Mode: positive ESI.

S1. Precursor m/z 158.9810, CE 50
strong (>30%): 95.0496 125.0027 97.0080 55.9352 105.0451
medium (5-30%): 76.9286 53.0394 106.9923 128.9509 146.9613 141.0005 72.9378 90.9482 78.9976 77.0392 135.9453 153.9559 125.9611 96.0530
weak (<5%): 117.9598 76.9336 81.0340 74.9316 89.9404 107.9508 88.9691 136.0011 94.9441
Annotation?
No annotation. The spectrum may be mixed. Elutes at 4.6 min.

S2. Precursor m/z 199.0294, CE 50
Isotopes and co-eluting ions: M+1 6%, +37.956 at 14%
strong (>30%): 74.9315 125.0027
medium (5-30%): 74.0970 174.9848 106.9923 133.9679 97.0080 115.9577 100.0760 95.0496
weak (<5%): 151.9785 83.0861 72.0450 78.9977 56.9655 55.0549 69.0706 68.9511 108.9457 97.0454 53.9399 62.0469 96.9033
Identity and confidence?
No annotation. Elutes at 4.6 min.

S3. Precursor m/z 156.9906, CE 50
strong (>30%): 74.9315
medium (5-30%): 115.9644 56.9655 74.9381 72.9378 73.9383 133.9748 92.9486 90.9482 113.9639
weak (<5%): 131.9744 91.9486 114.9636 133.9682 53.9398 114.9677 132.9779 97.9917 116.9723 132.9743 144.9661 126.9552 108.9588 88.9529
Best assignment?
Likely inorganic or metal-containing ion. The spectrum may be mixed. Elutes at 4.6 min.

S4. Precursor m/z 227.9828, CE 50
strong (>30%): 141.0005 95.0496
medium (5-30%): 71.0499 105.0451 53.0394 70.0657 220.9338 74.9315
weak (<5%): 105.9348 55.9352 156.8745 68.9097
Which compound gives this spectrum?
No annotation. The spectrum may be mixed. Elutes at 4.7 min.

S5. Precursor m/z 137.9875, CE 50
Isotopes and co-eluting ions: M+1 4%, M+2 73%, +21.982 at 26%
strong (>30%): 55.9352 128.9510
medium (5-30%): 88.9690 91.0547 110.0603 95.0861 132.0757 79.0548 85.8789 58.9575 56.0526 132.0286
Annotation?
Likely inorganic or metal-containing ion. Elutes at 4.7 min.

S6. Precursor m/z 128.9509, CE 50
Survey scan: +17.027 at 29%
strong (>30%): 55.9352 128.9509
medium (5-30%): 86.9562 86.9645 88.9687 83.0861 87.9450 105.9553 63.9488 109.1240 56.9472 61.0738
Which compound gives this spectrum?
Likely inorganic or metal-containing ion. Elutes at 4.7 min.

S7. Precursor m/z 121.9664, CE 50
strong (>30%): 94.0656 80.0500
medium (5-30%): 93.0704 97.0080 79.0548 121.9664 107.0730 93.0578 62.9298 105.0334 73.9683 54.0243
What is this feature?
Unassigned. The spectrum may be mixed. Elutes at 4.7 min.

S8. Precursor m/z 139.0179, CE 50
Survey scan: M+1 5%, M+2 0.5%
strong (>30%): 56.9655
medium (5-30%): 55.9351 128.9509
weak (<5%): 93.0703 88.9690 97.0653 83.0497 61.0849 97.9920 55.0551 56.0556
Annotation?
Likely inorganic or metal-containing ion. A better scan would help confirm this. Elutes at 4.7 min.

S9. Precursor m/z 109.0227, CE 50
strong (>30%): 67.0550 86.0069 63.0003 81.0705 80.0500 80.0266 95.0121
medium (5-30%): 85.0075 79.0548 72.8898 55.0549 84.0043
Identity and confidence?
Unknown. The spectrum may be mixed. Elutes at 4.7 min.

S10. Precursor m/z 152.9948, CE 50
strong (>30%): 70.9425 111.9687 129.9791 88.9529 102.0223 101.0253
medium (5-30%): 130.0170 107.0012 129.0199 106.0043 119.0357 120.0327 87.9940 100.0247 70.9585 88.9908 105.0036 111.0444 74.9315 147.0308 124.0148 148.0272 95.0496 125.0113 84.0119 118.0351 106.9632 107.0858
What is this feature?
Unassigned. The spectrum may be mixed. Elutes at 4.7 min.

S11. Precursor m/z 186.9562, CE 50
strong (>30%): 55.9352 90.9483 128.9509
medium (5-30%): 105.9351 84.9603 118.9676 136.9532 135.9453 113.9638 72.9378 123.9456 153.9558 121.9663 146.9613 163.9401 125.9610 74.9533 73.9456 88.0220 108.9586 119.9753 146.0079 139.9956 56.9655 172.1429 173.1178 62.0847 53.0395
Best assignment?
Likely inorganic or metal-containing ion. Elutes at 4.7 min.

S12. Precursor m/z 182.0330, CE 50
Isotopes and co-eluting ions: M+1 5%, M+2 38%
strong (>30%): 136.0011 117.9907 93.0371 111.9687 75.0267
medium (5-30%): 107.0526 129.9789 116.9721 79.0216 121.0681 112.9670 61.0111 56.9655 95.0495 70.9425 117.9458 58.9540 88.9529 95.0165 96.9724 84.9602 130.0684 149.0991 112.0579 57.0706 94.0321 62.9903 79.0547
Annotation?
Not annotated. Elutes at 4.7 min.

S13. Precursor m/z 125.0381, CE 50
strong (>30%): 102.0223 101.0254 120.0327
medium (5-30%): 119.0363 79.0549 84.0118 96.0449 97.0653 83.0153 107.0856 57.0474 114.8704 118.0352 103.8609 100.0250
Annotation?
No annotation. The spectrum may be mixed. Elutes at 4.8 min.

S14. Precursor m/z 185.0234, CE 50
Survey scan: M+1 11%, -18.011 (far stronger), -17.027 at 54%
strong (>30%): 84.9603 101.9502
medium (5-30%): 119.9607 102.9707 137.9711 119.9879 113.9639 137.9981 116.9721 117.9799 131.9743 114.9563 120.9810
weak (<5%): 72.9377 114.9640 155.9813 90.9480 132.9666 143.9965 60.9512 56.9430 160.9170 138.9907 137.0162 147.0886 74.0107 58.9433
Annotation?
Likely inorganic or metal-containing ion. Elutes at 4.8 min.

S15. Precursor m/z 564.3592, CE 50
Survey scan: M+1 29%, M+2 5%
strong (>30%): 89.0602 [C4H9O2+ from *CCOCCO]
medium (5-30%): 87.0445 [C4H7O2+] 80.9485 301.6763 133.0859 [C6H13O3+ from *CCOCCOCCO] 424.4329
weak (<5%): 424.4628 257.0837 509.8764 66.0952 397.2036 150.0264 56.0339 56.9696
Identity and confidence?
[M+NH4]+ of C24H50O13, probably dodecaethylene glycol, OCCOCCOCCOCCOCCOCCOCCOCCOCCOCCOCCOCCO. Class: Organooxygen compounds. Elutes at 4.8 min.
Chance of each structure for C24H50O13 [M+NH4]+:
- dodecaethylene glycol, OCCOCCOCCOCCOCCOCCOCCOCCOCCOCCOCCOCCO (71%)
- OCCOCCOCCOCCOCCOCCCCOCCOCCOCCOCCOCCOO (8%)
- other (21%)

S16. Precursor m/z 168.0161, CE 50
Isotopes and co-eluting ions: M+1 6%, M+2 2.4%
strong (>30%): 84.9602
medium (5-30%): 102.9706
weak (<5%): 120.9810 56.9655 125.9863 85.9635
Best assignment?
Likely inorganic or metal-containing ion. Elutes at 4.8 min.

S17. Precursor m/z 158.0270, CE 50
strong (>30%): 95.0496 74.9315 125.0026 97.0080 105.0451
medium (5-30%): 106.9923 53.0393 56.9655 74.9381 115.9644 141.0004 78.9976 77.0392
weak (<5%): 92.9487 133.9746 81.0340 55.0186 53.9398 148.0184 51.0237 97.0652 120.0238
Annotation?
Composition C6H8NO2S+; not identified further. Much of the strong signal is not assigned to this ion. The spectrum may be mixed. Elutes at 4.8 min.

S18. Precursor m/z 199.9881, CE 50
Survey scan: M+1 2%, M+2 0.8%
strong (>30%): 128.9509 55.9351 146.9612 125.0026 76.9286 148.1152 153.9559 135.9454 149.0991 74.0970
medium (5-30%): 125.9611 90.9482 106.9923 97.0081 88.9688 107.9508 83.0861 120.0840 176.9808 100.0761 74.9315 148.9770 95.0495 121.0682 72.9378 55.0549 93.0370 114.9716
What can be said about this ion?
Likely inorganic or metal-containing ion. Elutes at 4.8 min.

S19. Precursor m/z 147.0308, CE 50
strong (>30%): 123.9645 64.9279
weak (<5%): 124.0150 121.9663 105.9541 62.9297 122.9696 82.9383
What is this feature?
Likely inorganic or metal-containing ion. The spectrum may be mixed. Elutes at 4.8 min.

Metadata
MS platform: Thermo Q Exactive HF hybrid Orbitrap
Study design: Particulate metabolites were measured in surface seawater near the Hawaiian coast during a volcanic eruption. Stations differ in impact from lava-driven upwelling, with one station inside a phytoplankton bloom and another oligotrophic. The study asks how community metabolism differs between them.
Run type: pooled QC
Sample: material: Phytoplankton
Study: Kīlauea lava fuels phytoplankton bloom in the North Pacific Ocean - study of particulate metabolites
